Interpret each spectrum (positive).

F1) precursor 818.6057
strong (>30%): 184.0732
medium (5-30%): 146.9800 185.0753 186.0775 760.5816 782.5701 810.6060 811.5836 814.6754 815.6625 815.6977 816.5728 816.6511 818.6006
Likely formula C48H84NO7P ([M+H]+, ion C48H85NO7P+). Class: Glycerophospholipids. Elutes at 695 s.

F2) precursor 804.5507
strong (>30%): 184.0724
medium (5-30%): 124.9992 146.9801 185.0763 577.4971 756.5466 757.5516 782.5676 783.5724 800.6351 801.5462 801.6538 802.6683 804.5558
[M+H]+ of PC 38:7, C46H78NO8P. Elutes at 704 s.

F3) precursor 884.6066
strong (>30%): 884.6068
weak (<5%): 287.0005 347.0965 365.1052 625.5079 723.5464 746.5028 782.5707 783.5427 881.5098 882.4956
Tentatively the lipid Hex2Cer 34:1;O2 (C46H87NO13, [M+Na]+). Elutes at 712 s.
Fragment ions: 884.6068 precursor; 347.0965 C14H19O10+; 287.0005 C8H8NaO10+

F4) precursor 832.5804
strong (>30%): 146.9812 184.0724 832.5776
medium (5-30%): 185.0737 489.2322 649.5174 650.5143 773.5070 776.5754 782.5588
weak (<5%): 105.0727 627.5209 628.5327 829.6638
Ion formula probably C46H84NNaO8P+. Class: Glycerophospholipids. Elutes at 714 s.
Fragment ions: 773.5070 C43H75NaO8P+ (C3H9N lost)

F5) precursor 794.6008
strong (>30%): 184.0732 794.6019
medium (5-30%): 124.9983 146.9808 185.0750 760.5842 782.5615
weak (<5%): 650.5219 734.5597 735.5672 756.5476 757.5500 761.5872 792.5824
Probably PC O-38:5, C46H84NO7P, as [M+H]+. Elutes at 714 s.

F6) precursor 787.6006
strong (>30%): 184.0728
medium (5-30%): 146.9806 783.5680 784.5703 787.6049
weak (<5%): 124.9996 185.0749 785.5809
Ion formula probably C44H85NO8P+. Class: Glycerophospholipids. What was isolated is the M+1 isotope of that ion. Elutes at 714 s.

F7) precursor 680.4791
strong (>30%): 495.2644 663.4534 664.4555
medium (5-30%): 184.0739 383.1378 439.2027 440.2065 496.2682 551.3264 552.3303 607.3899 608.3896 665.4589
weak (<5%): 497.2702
[M+NH4]+ of C42H63O4P, probably Tris(2,4-di-tert-butylphenyl)phosphate, CC(C)(C)c1ccc(OP(=O)(Oc2ccc(C(C)(C)C)cc2C(C)(C)C)Oc2ccc(C(C)(C)C)cc2C(C)(C)C)c(C(C)(C)C)c1. Class: Organic phosphoric acids and derivatives. Elutes at 737 s.
Fragment ions: 663.4534 C42H64O4P+ (NH3 lost); 607.3899 C38H56O4P+ (C4H11N lost); 551.3264 C34H48O4P+ (C8H19N lost); 495.2644 C30H40O4P+ (C12H27N lost); 439.2027 C26H32O4P+; 383.1378 C22H24O4P+
Structure candidates for C42H63O4P [M+NH4]+, most likely first: Tris(2,4-di-tert-butylphenyl)phosphate, CC(C)(C)c1ccc(OP(=O)(Oc2ccc(C(C)(C)C)cc2C(C)(C)C)Oc2ccc(C(C)(C)C)cc2C(C)(C)C)c(C(C)(C)C)c1, p=0.79; not listed, p=0.21

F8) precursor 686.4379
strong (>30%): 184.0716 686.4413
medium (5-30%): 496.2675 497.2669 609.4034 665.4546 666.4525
Ion formula probably C36H65NO9P+. Elutes at 737 s.
Fragment ions: 686.4413 precursor; 497.2669 C26H42O7P+ (C10H23NO2 lost); 496.2675 C22H43NO9P+ (C14H22 lost)

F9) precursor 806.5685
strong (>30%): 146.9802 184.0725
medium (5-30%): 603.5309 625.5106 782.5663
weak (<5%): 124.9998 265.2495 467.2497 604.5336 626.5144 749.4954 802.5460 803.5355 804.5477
Likely formula C46H80NO8P ([M+H]+, ion C46H81NO8P+). Class: Glycerophospholipids. Elutes at 740 s.
Fragment ions: 603.5309 C39H71O4+

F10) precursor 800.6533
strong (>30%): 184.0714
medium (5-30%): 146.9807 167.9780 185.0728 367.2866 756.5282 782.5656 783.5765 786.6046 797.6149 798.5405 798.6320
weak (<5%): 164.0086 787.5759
The ion is C46H91NO7P+. Class: Glycerophospholipids. A better scan would help confirm this. Elutes at 742 s.

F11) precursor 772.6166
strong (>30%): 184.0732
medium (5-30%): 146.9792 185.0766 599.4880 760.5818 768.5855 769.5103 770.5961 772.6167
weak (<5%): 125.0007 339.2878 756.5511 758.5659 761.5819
Likely formula C44H86NO7P ([M+H]+, ion C44H87NO7P+). A better scan would help confirm this. Elutes at 745 s.
Fragment ions: 772.6167 precursor; 339.2878 C21H39O3+

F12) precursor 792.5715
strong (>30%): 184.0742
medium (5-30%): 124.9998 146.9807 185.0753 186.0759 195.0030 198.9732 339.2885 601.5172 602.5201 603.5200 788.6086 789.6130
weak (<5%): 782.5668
The ion is C42H83NO10P+. Class: Glycerophospholipids. A better scan would help confirm this. Elutes at 747 s.
Fragment ions: 603.5200 C35H71O7+ (C7H12NO3P lost); 601.5172 C39H69O4+ (C3H14NO6P lost); 339.2885 C21H39O3+

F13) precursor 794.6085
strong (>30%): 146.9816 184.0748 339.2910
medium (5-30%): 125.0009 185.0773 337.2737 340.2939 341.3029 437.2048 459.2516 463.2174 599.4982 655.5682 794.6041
Likely formula C46H84NO7P ([M+H]+, ion C46H85NO7P+). Class: Glycerophospholipids. A better scan would help confirm this. Elutes at 759 s.
Fragment ions: 794.6041 precursor; 655.5682 C43H75O4+ (C3H10NO3P lost); 599.4982 C39H67O4+ (C7H18NO3P lost); 459.2516 C23H40O7P+; 341.3029 C21H41O3+; 339.2910 C24H37N+•; 337.2737 C21H37O3+

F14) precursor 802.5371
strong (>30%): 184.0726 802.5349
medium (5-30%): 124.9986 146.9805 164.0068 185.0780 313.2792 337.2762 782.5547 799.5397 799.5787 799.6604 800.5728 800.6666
Ion formula probably C44H78NNaO8P+. Class: Glycerophospholipids. Elutes at 772 s.

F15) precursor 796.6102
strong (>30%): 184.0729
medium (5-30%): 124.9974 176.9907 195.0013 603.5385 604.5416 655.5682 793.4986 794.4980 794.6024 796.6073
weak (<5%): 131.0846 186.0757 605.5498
Ion formula probably C46H85NO7P+. What was isolated is the M+2 isotope of that ion. Elutes at 795 s.

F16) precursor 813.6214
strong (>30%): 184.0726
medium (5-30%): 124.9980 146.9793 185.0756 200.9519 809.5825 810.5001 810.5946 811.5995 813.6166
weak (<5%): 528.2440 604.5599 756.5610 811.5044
Probably PC 38:3, C46H86NO8P, as [M+H]+. What was isolated is the M+1 isotope of that ion. Elutes at 824 s.

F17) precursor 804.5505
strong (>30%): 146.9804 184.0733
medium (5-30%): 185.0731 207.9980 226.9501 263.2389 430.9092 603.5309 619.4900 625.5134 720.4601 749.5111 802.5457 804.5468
The ion is C46H79NO8P+. A better scan would help confirm this. Elutes at 843 s.

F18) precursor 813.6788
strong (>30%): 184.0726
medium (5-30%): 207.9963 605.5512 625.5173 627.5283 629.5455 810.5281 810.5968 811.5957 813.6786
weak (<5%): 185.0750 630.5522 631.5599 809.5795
Likely formula C47H93N2O6P ([M+H]+, ion C47H94N2O6P+). Class: Sphingolipids. Elutes at 844 s.

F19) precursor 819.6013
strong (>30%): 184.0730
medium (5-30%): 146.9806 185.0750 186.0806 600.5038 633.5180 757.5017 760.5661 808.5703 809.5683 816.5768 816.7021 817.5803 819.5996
Probably SM 42:7;O3, C47H83N2O7P, as [M+H]+. A better scan would help confirm this. Elutes at 950 s.
Fragment ions: 819.5996 precursor; 760.5661 C45H79NO6P+ (C2H5NO lost)

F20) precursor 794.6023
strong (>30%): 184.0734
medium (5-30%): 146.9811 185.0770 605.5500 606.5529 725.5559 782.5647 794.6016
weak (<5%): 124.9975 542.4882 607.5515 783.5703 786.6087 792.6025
Ion formula probably C44H86NNaO7P+. This ion alone may not settle the call. Elutes at 951 s.
Fragment ions: 794.6016 precursor; 542.4882 C34H65NNaO2+

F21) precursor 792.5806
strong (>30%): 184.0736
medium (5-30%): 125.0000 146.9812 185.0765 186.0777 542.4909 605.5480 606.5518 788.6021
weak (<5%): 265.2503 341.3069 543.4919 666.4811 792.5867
Likely formula C42H82NO10P ([M+H]+, ion C42H83NO10P+). Class: Glycerophospholipids. Elutes at 953 s.
Fragment ions: 605.5480 C39H73O4+ (C3H10NO6P lost); 543.4919 C33H68O3P+

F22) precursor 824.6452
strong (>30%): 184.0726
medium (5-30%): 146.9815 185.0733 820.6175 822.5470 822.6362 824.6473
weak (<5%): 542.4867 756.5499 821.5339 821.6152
Ion formula probably C48H89NO7P+. What was isolated is the M+2 isotope of that ion. Elutes at 953 s.

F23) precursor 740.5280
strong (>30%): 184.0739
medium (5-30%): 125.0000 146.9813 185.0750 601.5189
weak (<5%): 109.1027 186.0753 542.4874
Ion formula probably C41H75NO8P+. Class: Glycerophospholipids. Elutes at 956 s.
Fragment ions: 601.5189 C39H69O4+ (C2H6NO4P lost)

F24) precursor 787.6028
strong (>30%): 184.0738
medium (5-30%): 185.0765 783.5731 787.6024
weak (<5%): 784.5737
The ion is C44H85NO8P+. Class: Glycerophospholipids. What was isolated is the M+1 isotope of that ion. Elutes at 956 s.

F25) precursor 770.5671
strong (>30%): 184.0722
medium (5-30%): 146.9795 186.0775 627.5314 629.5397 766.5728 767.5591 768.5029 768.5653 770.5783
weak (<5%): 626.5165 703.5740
Likely formula C43H80NO8P ([M+H]+, ion C43H81NO8P+). Class: Glycerophospholipids. Elutes at 964 s.
Fragment ions: 627.5314 C41H71O4+ (C2H10NO4P lost)

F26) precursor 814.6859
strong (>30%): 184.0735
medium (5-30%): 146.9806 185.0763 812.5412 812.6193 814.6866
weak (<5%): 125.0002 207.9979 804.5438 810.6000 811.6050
Ion formula probably C47H94N2O6P+. What was isolated is the M+1 isotope of that ion. Elutes at 966 s.

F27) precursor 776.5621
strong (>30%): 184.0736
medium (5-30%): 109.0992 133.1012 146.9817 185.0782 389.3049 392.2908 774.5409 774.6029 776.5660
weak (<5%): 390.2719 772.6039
Ion formula probably C45H79NO7P+. Class: Glycerophospholipids. Elutes at 968 s.
Fragment ions: 776.5660 precursor; 392.2908 C20H43NO4P+; 389.3049 C25H41O3+; 133.1012 C10H13+

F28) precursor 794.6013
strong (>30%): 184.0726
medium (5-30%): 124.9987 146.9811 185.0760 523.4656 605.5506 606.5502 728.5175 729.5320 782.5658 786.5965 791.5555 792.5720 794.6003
Likely formula C46H84NO7P ([M+H]+, ion C46H85NO7P+). Class: Glycerophospholipids. Elutes at 978 s.
Fragment ions: 794.6003 precursor; 605.5506 C39H73O4+ (C7H12NO3P lost)

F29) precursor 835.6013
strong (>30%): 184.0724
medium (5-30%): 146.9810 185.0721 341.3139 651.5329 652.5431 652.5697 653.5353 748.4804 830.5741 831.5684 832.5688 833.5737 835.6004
Tentatively the lipid PC 40:6 (C48H84NO8P, [M+H]+). What was isolated is the M+1 isotope of that ion. Elutes at 978 s.

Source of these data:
Organism: Homo sapiens
Mass spectrometer: maXis
Preparation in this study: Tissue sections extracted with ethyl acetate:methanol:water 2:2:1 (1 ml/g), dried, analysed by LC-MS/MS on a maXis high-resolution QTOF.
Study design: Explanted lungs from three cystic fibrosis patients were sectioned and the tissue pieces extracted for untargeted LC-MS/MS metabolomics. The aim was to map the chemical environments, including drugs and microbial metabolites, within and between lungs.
Material: lung tissue
Clinical group: cystic fibrosis
Extract: ethyl acetate:methanol:water 2:2:1
Dataset: Cystic Fibrosis Human lung tissue
